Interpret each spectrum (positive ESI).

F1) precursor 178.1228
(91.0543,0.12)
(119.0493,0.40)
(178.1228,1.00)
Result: Mass differences fit C3H9N to 119.0493. The ion is C11H16NO+. Eluted at 5.8 min.

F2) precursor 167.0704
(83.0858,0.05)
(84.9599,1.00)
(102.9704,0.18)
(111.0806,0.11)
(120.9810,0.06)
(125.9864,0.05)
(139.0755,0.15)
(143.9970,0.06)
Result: Mass differences fit CO to 139.0755. The ion is C9H11O3+. Some main peaks are unassigned, so the spectrum may be mixed. Eluted at 5.8 min.

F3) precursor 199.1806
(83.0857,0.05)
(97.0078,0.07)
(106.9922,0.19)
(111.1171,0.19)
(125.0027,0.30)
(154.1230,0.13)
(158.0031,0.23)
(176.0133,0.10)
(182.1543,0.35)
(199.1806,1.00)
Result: Mass differences fit NH3 to 182.1543, C2H7N to 154.1230. Tentative composition C11H23N2O+. The call may need more than this one scan. Eluted at 5.8 min.

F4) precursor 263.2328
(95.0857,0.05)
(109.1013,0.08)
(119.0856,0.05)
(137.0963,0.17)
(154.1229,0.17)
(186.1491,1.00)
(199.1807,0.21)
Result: Tentative formulas, best first: C13H31N2O3+, score 0.56. If right, neutral C13H30N2O3, [M+H]+. Eluted at 5.8 min.

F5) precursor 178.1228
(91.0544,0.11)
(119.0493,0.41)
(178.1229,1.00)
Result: Mass differences fit C3H9N to 119.0493. The ion is C11H16NO+. Eluted at 5.9 min.

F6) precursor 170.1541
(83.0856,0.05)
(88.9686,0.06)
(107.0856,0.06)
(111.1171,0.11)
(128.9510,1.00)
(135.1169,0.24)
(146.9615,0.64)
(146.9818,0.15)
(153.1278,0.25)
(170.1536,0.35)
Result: Mass differences fit NH3 to 153.1278, H2O + NH3 to 135.1169. Tentative composition C10H20NO+. Some main peaks are unassigned, so the spectrum may be mixed. Eluted at 5.9 min.

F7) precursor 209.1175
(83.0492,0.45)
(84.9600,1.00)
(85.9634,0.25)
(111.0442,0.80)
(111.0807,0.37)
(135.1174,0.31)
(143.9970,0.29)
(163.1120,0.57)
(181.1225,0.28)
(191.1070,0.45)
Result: Mass differences fit H2O to 191.1070, CO to 181.1225, CH2O2 to 163.1120, C2H2O3 to 135.1174. The ion is C12H17O3+. Possibly formed in the source. Eluted at 5.9 min.

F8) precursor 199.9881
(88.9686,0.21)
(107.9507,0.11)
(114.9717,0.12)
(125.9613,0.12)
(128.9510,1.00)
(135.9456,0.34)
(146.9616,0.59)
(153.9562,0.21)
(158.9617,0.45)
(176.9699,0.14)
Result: Reads as inorganic or metal-containing ion. Eluted at 6.0 min.

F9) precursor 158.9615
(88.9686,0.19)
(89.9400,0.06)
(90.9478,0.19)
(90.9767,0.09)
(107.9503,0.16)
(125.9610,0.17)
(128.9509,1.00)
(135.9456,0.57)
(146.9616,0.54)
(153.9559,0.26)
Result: Reads as inorganic or metal-containing ion. Eluted at 6.0 min.

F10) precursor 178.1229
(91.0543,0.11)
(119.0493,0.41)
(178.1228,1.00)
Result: Mass differences fit C3H9N to 119.0493. The ion is C11H16NO+. Eluted at 6.0 min.

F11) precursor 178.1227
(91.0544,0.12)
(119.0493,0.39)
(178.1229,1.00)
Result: Mass differences fit C3H9N to 119.0493. The ion is C11H16NO+. Eluted at 6.1 min.
Chance of each structure for C11H16NO [M]+: trimethyl(phenacyl)azanium, C[N+](C)(C)CC(=O)c1ccccc1 0.28; (2-formylphenyl)methyl-trimethylazanium, C[N+](C)(C)Cc1ccccc1C=O 0.18; [(E)-2-(4-hydroxyphenyl)ethenyl]-trimethylazanium, C[N+](C)(C)C=Cc1ccc(O)cc1 0.13; trimethyl-(4-methylbenzoyl)azanium, Cc1ccc(C(=O)[N+](C)(C)C)cc1 0.05; not listed 0.36

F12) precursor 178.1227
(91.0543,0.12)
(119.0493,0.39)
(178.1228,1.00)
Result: Mass differences fit C3H9N to 119.0493. The ion is C11H16NO+. Eluted at 6.2 min.
Chance of each structure for C11H16NO [M]+: trimethyl(phenacyl)azanium, C[N+](C)(C)CC(=O)c1ccccc1 0.28; (2-formylphenyl)methyl-trimethylazanium, C[N+](C)(C)Cc1ccccc1C=O 0.18; [(E)-2-(4-hydroxyphenyl)ethenyl]-trimethylazanium, C[N+](C)(C)C=Cc1ccc(O)cc1 0.13; trimethyl-(4-methylbenzoyl)azanium, Cc1ccc(C(=O)[N+](C)(C)C)cc1 0.05; not listed 0.36

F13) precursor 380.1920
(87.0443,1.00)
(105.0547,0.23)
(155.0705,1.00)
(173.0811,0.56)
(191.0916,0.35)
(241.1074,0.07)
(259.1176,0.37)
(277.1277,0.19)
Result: Likely CC(O)CC(=O)OC(C)CC(=O)OC(C)CC(=O)OC(C)CC(=O)O (C16H26O9, [M+NH4]+). Likely class: Carboxylic acids and derivatives. Eluted at 6.3 min.
Chance of each structure for C16H26O9 [M+NH4]+: CC(O)CC(=O)OC(C)CC(=O)OC(C)CC(=O)OC(C)CC(=O)O 0.71; not listed 0.29

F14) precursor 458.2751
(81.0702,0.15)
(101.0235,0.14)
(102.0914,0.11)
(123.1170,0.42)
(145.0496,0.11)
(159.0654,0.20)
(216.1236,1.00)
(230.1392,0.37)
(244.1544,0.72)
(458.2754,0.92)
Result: [M+H]+ of C23H39NO8; best candidate, uncertain: CCCOC(=O)CCC(=O)OC1CC(C)(C)N(CCOC(=O)CCC(=O)OC)C(C)(C)C1. Likely class: Carboxylic acids and derivatives. Eluted at 6.3 min.
Chance of each structure for C23H39NO8 [M+H]+: CCCOC(=O)CCC(=O)OC1CC(C)(C)N(CCOC(=O)CCC(=O)OC)C(C)(C)C1 0.62; not listed 0.38

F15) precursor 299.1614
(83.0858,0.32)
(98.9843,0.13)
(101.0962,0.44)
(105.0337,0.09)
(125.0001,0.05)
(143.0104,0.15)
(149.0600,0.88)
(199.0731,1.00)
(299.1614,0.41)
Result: [M+H]+ of C12H27O6P; best candidate, uncertain: Bis(2-butoxyethyl) hydrogen phosphate, CCCCOCCOP(=O)(O)OCCOCCCC. Likely class: Organic phosphoric acids and derivatives. Eluted at 6.3 min.
Chance of each structure for C12H27O6P [M+H]+: Bis(2-butoxyethyl) hydrogen phosphate, CCCCOCCOP(=O)(O)OCCOCCCC 0.60; not listed 0.40

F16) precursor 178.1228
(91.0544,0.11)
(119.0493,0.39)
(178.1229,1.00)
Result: Mass differences fit C3H9N to 119.0493. The ion is C11H16NO+. Eluted at 6.3 min.

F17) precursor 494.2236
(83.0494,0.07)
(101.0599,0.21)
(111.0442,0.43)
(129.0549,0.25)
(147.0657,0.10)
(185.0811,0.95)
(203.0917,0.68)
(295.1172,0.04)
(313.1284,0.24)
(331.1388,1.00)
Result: [M+NH4]+ of C21H32O12; best candidate, uncertain: O=C(O)CCCCC(=O)OCC(COC(=O)CCCCC(=O)O)OC(=O)CCCCC(=O)O. Eluted at 6.4 min.
Chance of each structure for C21H32O12 [M+NH4]+: O=C(O)CCCCC(=O)OCC(COC(=O)CCCCC(=O)O)OC(=O)CCCCC(=O)O 0.70; not listed 0.30

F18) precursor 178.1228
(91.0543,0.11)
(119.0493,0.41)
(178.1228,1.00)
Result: Mass differences fit C3H9N to 119.0493. The ion is C11H16NO+. Eluted at 6.4 min.

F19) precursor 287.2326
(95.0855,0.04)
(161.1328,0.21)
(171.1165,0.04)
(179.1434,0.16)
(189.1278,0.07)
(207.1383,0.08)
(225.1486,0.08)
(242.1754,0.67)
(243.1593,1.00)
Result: Mass differences fit C2H7N to 242.1754. Eluted at 6.5 min.

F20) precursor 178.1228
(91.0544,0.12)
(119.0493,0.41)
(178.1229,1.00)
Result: Mass differences fit C3H9N to 119.0493. The ion is C11H16NO+. Eluted at 6.5 min.

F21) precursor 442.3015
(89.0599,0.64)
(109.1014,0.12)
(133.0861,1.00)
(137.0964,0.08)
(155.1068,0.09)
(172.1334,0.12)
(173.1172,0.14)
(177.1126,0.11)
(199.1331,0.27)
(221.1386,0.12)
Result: Small ions: 172.1334 C9H18NO2+, 155.1068 C9H15O2+, 133.0861 C6H13O3+, 109.1014 C8H13+, 89.0599 C4H9O2+. Commonly read as 133.0861 (polyethylene glycol unit), 89.0599 (polyethylene glycol unit), though other structures fit. Tentative formulas, best first: C20H44NO9+, score 0.85. Eluted at 6.6 min.

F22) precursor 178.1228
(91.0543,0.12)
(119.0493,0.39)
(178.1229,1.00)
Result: Mass differences fit C3H9N to 119.0493. The ion is C11H16NO+. Eluted at 6.6 min.
Chance of each structure for C11H16NO [M]+: trimethyl(phenacyl)azanium, C[N+](C)(C)CC(=O)c1ccccc1 0.28; (2-formylphenyl)methyl-trimethylazanium, C[N+](C)(C)Cc1ccccc1C=O 0.18; [(E)-2-(4-hydroxyphenyl)ethenyl]-trimethylazanium, C[N+](C)(C)C=Cc1ccc(O)cc1 0.13; trimethyl-(4-methylbenzoyl)azanium, Cc1ccc(C(=O)[N+](C)(C)C)cc1 0.05; not listed 0.36

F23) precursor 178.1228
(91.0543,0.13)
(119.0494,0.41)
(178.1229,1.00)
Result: Mass differences fit C3H9N to 119.0494. The ion is C11H16NO+. Eluted at 6.7 min.
Chance of each structure for C11H16NO [M]+: trimethyl(phenacyl)azanium, C[N+](C)(C)CC(=O)c1ccccc1 0.28; (2-formylphenyl)methyl-trimethylazanium, C[N+](C)(C)Cc1ccccc1C=O 0.18; [(E)-2-(4-hydroxyphenyl)ethenyl]-trimethylazanium, C[N+](C)(C)C=Cc1ccc(O)cc1 0.13; trimethyl-(4-methylbenzoyl)azanium, Cc1ccc(C(=O)[N+](C)(C)C)cc1 0.05; not listed 0.36

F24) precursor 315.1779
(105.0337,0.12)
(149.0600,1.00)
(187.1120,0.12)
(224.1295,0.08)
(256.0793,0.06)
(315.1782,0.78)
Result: Tentative formulas, best first: C14H28NaO6+, score 0.10. Eluted at 6.7 min.

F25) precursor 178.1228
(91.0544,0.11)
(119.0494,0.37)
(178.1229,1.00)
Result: Mass differences fit C3H9N to 119.0494. The ion is C11H16NO+. Eluted at 6.8 min.

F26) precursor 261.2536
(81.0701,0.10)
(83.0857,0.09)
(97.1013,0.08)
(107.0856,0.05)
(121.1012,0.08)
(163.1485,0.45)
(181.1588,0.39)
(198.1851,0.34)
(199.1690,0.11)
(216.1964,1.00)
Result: Mass differences fit C2H7N to 216.1964. Tentative composition C14H33N2O2+. Eluted at 6.9 min.

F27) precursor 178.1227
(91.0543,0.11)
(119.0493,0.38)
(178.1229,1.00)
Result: Mass differences fit C3H9N to 119.0493. The ion is C11H16NO+. Eluted at 7.0 min.

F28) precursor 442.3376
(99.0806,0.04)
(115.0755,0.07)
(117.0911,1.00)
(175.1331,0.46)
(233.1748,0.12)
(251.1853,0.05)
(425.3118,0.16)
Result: Mass differences fit NH3 to 425.3118. Likely PPG (7), CC(O)COC(C)COC(C)COC(C)COC(C)COC(C)COC(C)CO (C21H44O8, [M+NH4]+). Likely class: Organooxygen compounds. Eluted at 7.0 min.
Chance of each structure for C21H44O8 [M+NH4]+: PPG (7), CC(O)COC(C)COC(C)COC(C)COC(C)COC(C)COC(C)CO 0.76; CC(O)COCC(C)OCC(C)OCC(C)OCC(C)OCC(C)OCC(C)O 0.04; not listed 0.20

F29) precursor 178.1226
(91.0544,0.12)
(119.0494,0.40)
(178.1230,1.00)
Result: Mass differences fit C3H9N to 119.0494. The ion is C11H16NO+. Eluted at 7.1 min.

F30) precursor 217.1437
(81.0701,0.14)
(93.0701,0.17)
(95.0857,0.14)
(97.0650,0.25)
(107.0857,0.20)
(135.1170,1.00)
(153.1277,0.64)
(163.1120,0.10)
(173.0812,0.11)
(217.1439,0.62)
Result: Mass differences fit CH2O2 + H2O to 153.1277. Tentatively Undecanedioic acid, O=C(O)CCCCCCCCCC(=O)O or a related isomer (C11H20O4, [M+H]+). Eluted at 7.1 min.
Chance of each structure for C11H20O4 [M+H]+: Undecanedioic acid, O=C(O)CCCCCCCCCC(=O)O 0.35; not listed 0.65

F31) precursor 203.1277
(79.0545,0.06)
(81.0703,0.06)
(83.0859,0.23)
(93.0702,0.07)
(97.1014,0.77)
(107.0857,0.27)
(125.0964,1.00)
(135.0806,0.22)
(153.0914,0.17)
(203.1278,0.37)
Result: Tentatively COC(=O)CCCCCCCC(=O)O or a related isomer (C10H18O4, [M+H]+). Eluted at 7.2 min.
Chance of each structure for C10H18O4 [M+H]+: COC(=O)CCCCCCCC(=O)O 0.39; Sebacic acid, O=C(O)CCCCCCCCC(=O)O 0.09; not listed 0.52

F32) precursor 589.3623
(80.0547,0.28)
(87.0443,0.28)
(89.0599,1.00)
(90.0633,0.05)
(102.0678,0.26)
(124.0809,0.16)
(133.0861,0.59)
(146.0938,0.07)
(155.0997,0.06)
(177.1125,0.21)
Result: Small ions: 133.0861 C6H13O3+, 89.0599 C4H9O2+, 87.0443 C4H7O2+. Commonly read as 133.0861 (polyethylene glycol unit), 89.0599 (polyethylene glycol unit), though other structures fit. Eluted at 7.2 min.

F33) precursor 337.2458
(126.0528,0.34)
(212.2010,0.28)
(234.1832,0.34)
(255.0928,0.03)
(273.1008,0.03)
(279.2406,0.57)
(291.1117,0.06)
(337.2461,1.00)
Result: Likely 2-[3-(decanoylamino)propyl-dimethylazaniumyl]acetate, CCCCCCCCCC(=O)NCCC[N+](C)(C)CC(=O)[O-] (C17H34N2O3, [M+Na]+). Eluted at 7.2 min.
Chance of each structure for C17H34N2O3 [M+Na]+: 2-[3-(decanoylamino)propyl-dimethylazaniumyl]acetate, CCCCCCCCCC(=O)NCCC[N+](C)(C)CC(=O)[O-] 0.72; not listed 0.28

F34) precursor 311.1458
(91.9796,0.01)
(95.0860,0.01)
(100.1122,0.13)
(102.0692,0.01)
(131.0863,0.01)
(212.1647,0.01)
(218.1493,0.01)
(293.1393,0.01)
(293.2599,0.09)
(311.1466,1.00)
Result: The ion is C14H24NaO6+. This ion alone may not settle the call. Eluted at 7.2 min.

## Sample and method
Instrument: Q-Exactive
Study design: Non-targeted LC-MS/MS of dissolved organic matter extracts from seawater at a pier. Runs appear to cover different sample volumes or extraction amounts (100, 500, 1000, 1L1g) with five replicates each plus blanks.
Sample: run type: blank; method: Q-Exactive LC-MS/MS
Project: DOM Scripps Pier - 02162016
Repository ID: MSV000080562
